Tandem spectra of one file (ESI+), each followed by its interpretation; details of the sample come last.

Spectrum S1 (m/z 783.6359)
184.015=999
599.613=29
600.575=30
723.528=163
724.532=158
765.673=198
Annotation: Ion C45H88N2O6P+, likely [M+H]+ of C45H87N2O6P; structure open. A better scan would help confirm this. Retention time: 1232 s.
Peaks: 184.015 C7H7NO3P+

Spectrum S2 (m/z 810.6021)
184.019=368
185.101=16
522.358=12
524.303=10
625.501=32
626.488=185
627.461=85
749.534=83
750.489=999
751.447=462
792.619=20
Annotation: Ion formula probably C46H85NO8P+. Much of the strong signal is not assigned to this ion. Retention time: 1247 s.

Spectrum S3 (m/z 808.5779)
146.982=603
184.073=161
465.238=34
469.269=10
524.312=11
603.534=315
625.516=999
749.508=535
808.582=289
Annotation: Ion formula probably C44H84NNaO8P+. Retention time: 1249 s.
Peaks: 146.982 C2H5NaO4P+ | 749.508 C41H75NaO8P+ (loss of C3H9N) | 808.582 C44H84NNaO8P+ (precursor)

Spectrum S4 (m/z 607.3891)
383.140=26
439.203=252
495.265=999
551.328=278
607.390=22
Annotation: Ion C38H56O4P+, likely [M+H]+ of C38H55O4P; structure open. Retention time: 1253 s.
Structure candidates for C38H55O4P [M+H]+, most likely first: CC(C)(C)c1ccc(OP(=O)(Oc2ccc(C(C)(C)C)cc2C(C)(C)C)Oc2ccc(C(C)(C)C)cc2C(C)(C)C)cc1 (in silico) (16%) | (2-tert-butylphenyl) bis(2,4-ditert-butylphenyl) phosphate, CC(C)(C)c1ccc(OP(=O)(Oc2ccccc2C(C)(C)C)Oc2ccc(C(C)(C)C)cc2C(C)(C)C)c(C(C)(C)C)c1 (4%) | not listed (80%)
Peaks: 439.203 C26H32O4P+ | 495.265 C30H40O4P+ | 551.328 C34H48O4P+ (loss of C4H8) | 607.390 C38H56O4P+ (precursor)

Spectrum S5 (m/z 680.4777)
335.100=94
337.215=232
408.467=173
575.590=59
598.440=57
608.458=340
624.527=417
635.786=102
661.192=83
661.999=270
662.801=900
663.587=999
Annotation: Ion formula probably C42H67NO4P+. Another ion of the same compound would help confirm this. Much of the strong signal is not assigned to this ion. Retention time: 1253 s.

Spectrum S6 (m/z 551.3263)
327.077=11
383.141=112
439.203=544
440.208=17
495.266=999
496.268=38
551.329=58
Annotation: [M+H]+ of C34H47O4P; a weak lead is bis(2,4-ditert-butylphenyl) phenyl phosphate, CC(C)(C)c1ccc(OP(=O)(Oc2ccccc2)Oc2ccc(C(C)(C)C)cc2C(C)(C)C)c(C(C)(C)C)c1 or something close to it. Retention time: 1256 s.
Structure candidates for C34H47O4P [M+H]+, most likely first: bis(2,4-ditert-butylphenyl) phenyl phosphate, CC(C)(C)c1ccc(OP(=O)(Oc2ccccc2)Oc2ccc(C(C)(C)C)cc2C(C)(C)C)c(C(C)(C)C)c1 (33%) | not listed (67%)
Peaks: 383.141 C22H24O4P+ | 439.203 C26H32O4P+ | 495.266 C30H40O4P+ (loss of C4H8) | 551.329 C34H48O4P+ (precursor)

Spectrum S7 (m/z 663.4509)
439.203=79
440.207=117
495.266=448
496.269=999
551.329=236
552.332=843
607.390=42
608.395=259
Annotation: Likely Tris(2,4-di-tert-butylphenyl)phosphate, CC(C)(C)c1ccc(OP(=O)(Oc2ccc(C(C)(C)C)cc2C(C)(C)C)Oc2ccc(C(C)(C)C)cc2C(C)(C)C)c(C(C)(C)C)c1 (C42H63O4P, [M+H]+). Retention time: 1260 s.

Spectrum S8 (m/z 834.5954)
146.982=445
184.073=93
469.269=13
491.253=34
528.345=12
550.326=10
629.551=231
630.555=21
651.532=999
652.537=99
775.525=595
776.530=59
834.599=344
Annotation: Ion formula probably C46H86NNaO8P+. Class: Glycerophospholipids. Retention time: 1269 s.
Peaks: 146.982 C2H5NaO4P+ | 629.551 C41H73O4+ | 775.525 C43H77NaO8P+ (loss of C3H9N) | 834.599 C46H86NNaO8P+ (precursor)

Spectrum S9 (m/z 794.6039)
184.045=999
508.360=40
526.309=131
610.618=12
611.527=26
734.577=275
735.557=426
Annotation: Ion formula probably C46H85NO7P+. Retention time: 1282 s.

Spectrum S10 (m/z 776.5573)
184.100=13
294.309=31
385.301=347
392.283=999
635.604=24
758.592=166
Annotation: A weak lead: PE 40:5, C45H80NO8P, [M+H-H2O]+. Retention time: 1284 s.

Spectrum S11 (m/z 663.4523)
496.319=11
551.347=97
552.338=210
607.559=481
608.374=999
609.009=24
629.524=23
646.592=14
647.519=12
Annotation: Composition C42H64O4P+; not identified further. A better scan would help confirm this. Much of the strong signal is not assigned to this ion. Retention time: 1286 s.

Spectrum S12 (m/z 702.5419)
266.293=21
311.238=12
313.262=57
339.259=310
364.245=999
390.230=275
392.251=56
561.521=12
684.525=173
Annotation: Ion formula probably C39H77NO7P+. A better scan would help confirm this. Retention time: 1295 s.

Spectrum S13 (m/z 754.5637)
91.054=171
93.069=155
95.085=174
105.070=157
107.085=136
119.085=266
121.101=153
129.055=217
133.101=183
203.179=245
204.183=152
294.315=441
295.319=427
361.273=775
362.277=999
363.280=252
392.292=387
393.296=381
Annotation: By mass alone: 133.101 C10H13+, 129.055 C6H9O3+, 121.101 C9H13+, 119.085 C9H11+, 107.085 C8H11+, 105.070 C8H9+, 95.085 C7H11+, 93.069 C7H9+, 91.054 C7H7+. Retention time: 1302 s.

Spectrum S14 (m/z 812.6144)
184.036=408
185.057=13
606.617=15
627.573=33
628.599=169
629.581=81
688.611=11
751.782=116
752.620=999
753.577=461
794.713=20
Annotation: Ion formula probably C46H87NO8P+. Retention time: 1305 s.

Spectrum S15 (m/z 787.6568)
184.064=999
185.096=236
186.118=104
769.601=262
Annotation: A weak lead: SM 40:2;O2, C45H89N2O6P, [M+H]+. The selected precursor is its M+2 isotope peak. Retention time: 1307 s.

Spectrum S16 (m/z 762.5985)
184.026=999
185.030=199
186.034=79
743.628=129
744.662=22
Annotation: Ion formula probably C42H85NO8P+. Much of the strong signal is not assigned to this ion. Retention time: 1308 s.

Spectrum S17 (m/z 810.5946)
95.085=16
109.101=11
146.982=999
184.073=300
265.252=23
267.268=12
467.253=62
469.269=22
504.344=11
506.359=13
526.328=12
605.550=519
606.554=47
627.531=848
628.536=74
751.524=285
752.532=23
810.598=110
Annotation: Composition C44H86NNaO8P+; not identified further. A better scan would help confirm this. Retention time: 1311 s.
Peaks: 146.982 C2H5NaO4P+ | 467.253 C23H41NaO6P+ | 605.550 C39H73O4+ | 751.524 C41H77NaO8P+ (loss of C3H9N) | 810.598 C44H86NNaO8P+ (precursor)

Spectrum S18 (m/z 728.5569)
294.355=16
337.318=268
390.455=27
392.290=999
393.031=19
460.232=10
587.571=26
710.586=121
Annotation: Ion formula probably C41H79NO7P+. A better scan would help confirm this. Retention time: 1313 s.

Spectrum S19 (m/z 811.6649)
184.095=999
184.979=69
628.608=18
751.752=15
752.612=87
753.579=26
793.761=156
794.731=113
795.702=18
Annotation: Ion formula probably C47H92N2O6P+. A better scan would help confirm this. Retention time: 1315 s.

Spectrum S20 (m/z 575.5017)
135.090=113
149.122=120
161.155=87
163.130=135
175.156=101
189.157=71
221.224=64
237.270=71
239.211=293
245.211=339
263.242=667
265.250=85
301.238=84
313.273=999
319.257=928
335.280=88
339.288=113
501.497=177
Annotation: Ion formula probably C37H67O4+. Much of the strong signal is not assigned to this ion. Retention time: 1332 s.

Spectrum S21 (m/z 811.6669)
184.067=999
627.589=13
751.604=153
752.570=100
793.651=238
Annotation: Ion formula probably C47H92N2O6P+. Retention time: 1338 s.

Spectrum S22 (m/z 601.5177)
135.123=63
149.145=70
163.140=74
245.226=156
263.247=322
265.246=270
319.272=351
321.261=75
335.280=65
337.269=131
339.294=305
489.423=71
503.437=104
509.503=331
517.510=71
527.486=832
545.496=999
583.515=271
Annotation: Ion formula probably C39H69O4+. A better scan would help confirm this. Retention time: 1338 s.

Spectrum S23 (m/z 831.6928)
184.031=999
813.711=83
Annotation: Ion C47H96N2O7P+, likely [M+H]+ of C47H95N2O7P; structure open. A better scan would help confirm this. Retention time: 1340 s.

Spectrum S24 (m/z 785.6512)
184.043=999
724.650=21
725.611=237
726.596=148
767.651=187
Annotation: Ion formula probably C45H90N2O6P+. A better scan would help confirm this. Retention time: 1341 s.

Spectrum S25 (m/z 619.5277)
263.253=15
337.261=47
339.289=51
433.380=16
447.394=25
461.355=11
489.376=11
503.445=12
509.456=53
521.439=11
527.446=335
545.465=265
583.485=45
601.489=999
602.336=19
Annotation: Composition C39H71O5+; not identified further. A better scan would help confirm this. Much of the strong signal is not assigned to this ion. Retention time: 1342 s.

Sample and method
Species: Homo sapiens
Material: plasma
Extract: modified Folch chloroform/methanol
Method: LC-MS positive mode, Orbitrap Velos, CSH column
Project: From prevention to disease perturbations: A multi-omic assessment of exercise and myocardial infarctions
Repository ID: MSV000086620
